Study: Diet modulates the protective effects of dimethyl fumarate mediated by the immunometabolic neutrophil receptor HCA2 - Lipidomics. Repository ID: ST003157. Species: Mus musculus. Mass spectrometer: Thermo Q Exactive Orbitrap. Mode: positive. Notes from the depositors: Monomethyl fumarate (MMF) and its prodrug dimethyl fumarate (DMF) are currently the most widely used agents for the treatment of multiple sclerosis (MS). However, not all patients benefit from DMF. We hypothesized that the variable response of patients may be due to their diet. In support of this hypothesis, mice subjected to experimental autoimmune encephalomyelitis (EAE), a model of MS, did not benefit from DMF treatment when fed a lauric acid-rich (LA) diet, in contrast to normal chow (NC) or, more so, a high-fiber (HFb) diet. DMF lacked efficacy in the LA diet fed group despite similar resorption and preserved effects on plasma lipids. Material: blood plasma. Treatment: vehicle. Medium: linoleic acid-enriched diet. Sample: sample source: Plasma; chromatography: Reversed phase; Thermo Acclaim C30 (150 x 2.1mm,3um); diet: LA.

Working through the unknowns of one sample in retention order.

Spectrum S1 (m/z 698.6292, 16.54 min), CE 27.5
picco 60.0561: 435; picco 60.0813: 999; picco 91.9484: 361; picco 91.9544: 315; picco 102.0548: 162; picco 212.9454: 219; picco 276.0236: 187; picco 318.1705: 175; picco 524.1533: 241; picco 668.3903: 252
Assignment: Low-mass fragments fit 102.0548 C4H8NO2+, 60.0813 C3H10N+. The spectrum may be mixed.

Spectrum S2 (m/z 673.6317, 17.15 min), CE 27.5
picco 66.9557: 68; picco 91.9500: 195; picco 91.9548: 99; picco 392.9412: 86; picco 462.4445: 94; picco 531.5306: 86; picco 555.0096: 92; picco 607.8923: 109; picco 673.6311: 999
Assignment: Reads as inorganic or metal-containing ion. Estimated probability 0.65.

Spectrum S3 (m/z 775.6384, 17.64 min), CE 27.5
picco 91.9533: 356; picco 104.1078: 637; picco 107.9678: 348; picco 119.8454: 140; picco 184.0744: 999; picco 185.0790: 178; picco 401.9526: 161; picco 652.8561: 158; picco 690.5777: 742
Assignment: Probably PC O-36:1, C44H88NO7P, as [M+H]+. What was isolated is the M+1 isotope of that ion. Estimated probability 0.84.

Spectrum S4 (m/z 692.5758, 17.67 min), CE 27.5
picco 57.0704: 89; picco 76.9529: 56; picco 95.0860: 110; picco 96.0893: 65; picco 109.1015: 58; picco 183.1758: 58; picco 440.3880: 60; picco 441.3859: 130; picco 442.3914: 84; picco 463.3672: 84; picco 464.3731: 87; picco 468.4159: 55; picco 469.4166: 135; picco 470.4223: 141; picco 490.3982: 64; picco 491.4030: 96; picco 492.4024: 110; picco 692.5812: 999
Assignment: Low-mass fragments fit 109.1015 C8H13+, 95.0860 C7H11+, 57.0704 C4H9+. Candidate ion formulas, none certain: C42H78NO6+ (83% of fragment height).

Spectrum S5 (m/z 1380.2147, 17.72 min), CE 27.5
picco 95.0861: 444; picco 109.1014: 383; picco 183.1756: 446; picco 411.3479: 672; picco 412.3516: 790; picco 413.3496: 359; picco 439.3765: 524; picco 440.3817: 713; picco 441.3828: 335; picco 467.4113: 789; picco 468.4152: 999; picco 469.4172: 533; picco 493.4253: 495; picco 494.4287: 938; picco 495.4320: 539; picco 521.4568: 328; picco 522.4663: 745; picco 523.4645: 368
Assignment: Low-mass fragments fit 95.0861 C7H11+.

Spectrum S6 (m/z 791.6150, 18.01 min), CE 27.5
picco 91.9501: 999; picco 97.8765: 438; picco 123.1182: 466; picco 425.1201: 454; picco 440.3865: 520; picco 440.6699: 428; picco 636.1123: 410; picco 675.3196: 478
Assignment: Composition C49H84NaO6+; not identified further. A better scan would help confirm this. Some main peaks are unassigned, so the spectrum may be mixed.

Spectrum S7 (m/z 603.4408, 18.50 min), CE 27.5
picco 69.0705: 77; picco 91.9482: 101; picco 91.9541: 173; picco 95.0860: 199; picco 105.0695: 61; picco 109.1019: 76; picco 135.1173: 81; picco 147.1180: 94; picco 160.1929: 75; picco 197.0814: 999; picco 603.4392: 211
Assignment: Low-mass fragments fit 147.1180 C11H15+, 135.1173 C10H15+, 109.1019 C8H13+, 95.0860 C7H11+, 69.0705 C5H9+. Candidate ion formulas, none certain: C40H59O4+ (74% of fragment height); C33H63O9+ (74% of fragment height).

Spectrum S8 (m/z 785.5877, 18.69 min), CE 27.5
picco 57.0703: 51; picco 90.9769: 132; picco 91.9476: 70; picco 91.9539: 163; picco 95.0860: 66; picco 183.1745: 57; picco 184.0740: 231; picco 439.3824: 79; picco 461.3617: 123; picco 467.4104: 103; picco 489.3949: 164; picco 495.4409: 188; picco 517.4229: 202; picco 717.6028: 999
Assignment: Low-mass fragments fit 95.0860 C7H11+, 57.0703 C4H9+.

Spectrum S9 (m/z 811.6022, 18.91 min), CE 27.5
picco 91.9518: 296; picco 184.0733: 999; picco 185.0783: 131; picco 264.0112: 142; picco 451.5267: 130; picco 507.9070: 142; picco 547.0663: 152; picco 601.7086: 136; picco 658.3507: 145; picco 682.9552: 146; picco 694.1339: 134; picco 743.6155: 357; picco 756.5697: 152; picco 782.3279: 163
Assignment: Tentative composition C46H85NO8P+. What was isolated is the M+1 isotope of that ion.

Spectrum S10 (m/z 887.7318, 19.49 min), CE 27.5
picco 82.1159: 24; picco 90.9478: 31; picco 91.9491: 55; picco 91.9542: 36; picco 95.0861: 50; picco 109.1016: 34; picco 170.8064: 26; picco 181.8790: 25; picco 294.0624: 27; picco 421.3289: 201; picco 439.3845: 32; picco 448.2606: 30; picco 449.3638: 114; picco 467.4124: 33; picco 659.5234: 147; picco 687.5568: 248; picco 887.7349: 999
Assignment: Likely formula C53H100O8 ([M+Na]+, ion C53H100NaO8+). Another ion of the same compound would help confirm this. Estimated probability 0.80.
Fragment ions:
  95.0861: C7H11+
  109.1016: C8H13+
  659.5234: C39H72NaO6+
  687.5568: C41H76NaO6+
  887.7349: C53H100NaO8+ precursor

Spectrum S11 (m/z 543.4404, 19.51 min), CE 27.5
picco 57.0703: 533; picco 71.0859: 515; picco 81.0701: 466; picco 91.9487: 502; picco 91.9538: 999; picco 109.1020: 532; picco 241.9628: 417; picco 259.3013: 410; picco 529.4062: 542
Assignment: Composition C33H60NaO4+; not identified further. Another ion of the same compound would help confirm this. Some main peaks are unassigned, so the spectrum may be mixed.

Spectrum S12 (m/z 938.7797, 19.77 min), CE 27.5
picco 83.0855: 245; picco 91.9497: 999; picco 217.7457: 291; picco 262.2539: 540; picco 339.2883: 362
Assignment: Tentative composition C59H104NO7+. Another ion of the same compound would help confirm this. Some main peaks are unassigned, so the spectrum may be mixed.

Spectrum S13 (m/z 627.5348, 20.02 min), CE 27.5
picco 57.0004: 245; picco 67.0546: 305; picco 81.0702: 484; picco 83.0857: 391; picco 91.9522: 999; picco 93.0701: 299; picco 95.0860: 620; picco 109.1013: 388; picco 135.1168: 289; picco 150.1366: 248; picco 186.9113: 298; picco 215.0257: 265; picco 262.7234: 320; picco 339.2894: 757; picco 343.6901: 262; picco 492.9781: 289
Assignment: Low-mass fragments fit 95.0860 C7H11+, 93.0701 C7H9+, 83.0857 C6H11+, 81.0702 C6H9+, 67.0546 C5H7+.

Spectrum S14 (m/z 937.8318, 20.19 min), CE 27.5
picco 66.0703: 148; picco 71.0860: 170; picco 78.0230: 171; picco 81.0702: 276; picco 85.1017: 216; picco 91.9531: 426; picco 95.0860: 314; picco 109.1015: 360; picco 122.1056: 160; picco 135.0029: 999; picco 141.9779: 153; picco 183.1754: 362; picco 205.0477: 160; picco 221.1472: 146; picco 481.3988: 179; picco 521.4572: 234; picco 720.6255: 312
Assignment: Likely formula C57H106O8 ([M+NH4]+, ion C57H110NO8+). What was isolated is the M+1 isotope of that ion. Estimated probability 0.80.

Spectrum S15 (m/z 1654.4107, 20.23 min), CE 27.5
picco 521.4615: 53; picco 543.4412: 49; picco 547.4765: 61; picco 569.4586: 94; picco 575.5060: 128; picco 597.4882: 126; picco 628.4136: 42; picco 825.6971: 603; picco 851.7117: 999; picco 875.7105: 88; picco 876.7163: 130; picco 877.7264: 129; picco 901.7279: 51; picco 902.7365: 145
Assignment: Tentative composition C106H189O12+. Another ion of the same compound would help confirm this. Some main peaks are unassigned, so the spectrum may be mixed.

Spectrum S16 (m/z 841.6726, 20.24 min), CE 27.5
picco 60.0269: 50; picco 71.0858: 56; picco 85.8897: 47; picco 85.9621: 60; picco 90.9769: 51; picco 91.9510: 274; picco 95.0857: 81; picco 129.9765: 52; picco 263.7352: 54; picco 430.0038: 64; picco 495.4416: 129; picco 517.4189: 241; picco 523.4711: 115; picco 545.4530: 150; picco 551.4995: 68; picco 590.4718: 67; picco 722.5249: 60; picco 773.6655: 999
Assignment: Tentative composition C51H94KO6+.
Fragment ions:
  71.0858: C5H11+
  95.0857: C7H11+
  495.4416: C31H59O4+
  523.4711: C33H63O4+
  551.4995: C37H68K+

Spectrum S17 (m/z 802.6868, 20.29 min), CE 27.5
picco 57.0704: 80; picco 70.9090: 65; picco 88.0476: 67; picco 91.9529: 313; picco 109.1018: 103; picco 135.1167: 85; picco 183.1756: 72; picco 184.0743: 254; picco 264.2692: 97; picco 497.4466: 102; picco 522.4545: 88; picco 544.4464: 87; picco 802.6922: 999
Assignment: Low-mass fragments fit 109.1018 C8H13+, 57.0704 C4H9+.

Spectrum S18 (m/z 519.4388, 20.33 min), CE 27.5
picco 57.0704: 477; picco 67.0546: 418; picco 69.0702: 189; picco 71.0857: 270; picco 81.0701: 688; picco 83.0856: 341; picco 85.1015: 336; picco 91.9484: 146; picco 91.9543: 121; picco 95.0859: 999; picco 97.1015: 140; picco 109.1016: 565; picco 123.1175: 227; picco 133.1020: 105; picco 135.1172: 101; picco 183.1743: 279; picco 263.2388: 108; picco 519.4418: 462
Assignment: Tentative composition C33H59O4+. Likely class: Glycerolipids. Possibly formed in the source. Estimated probability 0.76.
Fragment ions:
  57.0704: C4H9+
  67.0546: C5H7+
  69.0702: C5H9+
  71.0857: C5H11+
  81.0701: C6H9+
  83.0856: C6H11+
  85.1015: C6H13+
  95.0859: C7H11+
  97.1015: C7H13+
  109.1016: C8H13+
  123.1175: C9H15+
  133.1020: C10H13+
  135.1172: C10H15+
  183.1743: C12H23O+
  263.2388: C18H31O+
  519.4418: C33H59O4+ precursor

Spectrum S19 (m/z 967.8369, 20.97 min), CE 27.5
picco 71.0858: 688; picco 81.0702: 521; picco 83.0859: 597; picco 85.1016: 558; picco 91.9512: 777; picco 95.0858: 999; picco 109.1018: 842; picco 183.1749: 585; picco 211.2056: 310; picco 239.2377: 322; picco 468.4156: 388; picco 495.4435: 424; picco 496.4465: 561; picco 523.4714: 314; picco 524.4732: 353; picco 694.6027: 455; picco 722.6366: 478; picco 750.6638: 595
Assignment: Low-mass fragments fit 109.1018 C8H13+, 95.0858 C7H11+, 85.1016 C6H13+, 83.0859 C6H11+, 81.0702 C6H9+, 71.0858 C5H11+. The spectrum may be mixed.

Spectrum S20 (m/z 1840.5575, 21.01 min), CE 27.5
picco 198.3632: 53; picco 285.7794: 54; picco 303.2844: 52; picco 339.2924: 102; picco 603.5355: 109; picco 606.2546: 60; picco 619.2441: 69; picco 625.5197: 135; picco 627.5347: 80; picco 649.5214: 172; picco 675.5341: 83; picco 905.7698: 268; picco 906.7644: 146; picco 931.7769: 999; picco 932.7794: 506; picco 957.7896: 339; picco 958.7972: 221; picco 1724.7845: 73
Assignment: Tentative composition C118H208NaO12+. Another ion of the same compound would help confirm this. Some main peaks are unassigned, so the spectrum may be mixed.

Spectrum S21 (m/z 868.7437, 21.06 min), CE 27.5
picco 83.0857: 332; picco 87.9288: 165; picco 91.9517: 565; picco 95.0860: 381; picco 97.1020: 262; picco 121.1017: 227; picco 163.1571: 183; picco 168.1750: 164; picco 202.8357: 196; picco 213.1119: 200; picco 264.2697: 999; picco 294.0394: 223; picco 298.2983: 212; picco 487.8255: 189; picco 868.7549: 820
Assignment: Tentative composition C53H99NNaO6+. Another ion of the same compound would help confirm this. Estimated probability 0.72.
Fragment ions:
  83.0857: C6H11+
  95.0860: C7H11+
  97.1020: C7H13+
  121.1017: C9H13+
  168.1750: C11H22N+
  264.2697: C18H34N+

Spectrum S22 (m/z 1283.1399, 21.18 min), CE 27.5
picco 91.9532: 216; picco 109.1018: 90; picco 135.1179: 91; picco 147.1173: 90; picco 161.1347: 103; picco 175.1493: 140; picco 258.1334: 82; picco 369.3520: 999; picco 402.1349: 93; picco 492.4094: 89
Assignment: Low-mass fragments fit 147.1173 C11H15+, 135.1179 C10H15+, 109.1018 C8H13+.

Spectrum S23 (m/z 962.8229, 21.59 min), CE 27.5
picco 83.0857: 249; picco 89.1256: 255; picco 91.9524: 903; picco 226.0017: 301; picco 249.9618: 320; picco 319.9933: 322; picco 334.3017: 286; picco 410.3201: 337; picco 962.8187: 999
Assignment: Tentative composition C61H110NaO6+. What was isolated is the M+1 isotope of that ion.

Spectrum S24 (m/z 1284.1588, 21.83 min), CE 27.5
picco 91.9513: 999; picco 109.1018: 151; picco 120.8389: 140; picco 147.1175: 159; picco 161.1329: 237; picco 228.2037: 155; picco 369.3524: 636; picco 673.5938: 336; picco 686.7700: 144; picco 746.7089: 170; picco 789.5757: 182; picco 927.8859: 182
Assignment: Low-mass fragments fit 147.1175 C11H15+, 109.1018 C8H13+. The spectrum may be mixed.

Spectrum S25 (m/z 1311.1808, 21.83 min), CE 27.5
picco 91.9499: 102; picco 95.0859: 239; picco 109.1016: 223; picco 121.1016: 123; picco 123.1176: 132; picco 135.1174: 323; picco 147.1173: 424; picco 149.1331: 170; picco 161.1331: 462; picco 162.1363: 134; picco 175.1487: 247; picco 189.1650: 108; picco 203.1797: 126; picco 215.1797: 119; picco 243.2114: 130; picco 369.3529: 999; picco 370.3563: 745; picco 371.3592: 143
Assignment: Low-mass fragments fit 161.1331 C12H17+, 149.1331 C11H17+, 147.1173 C11H15+, 135.1174 C10H15+, 123.1176 C9H15+, 121.1016 C9H13+, 109.1016 C8H13+, 95.0859 C7H11+. The spectrum may be mixed.
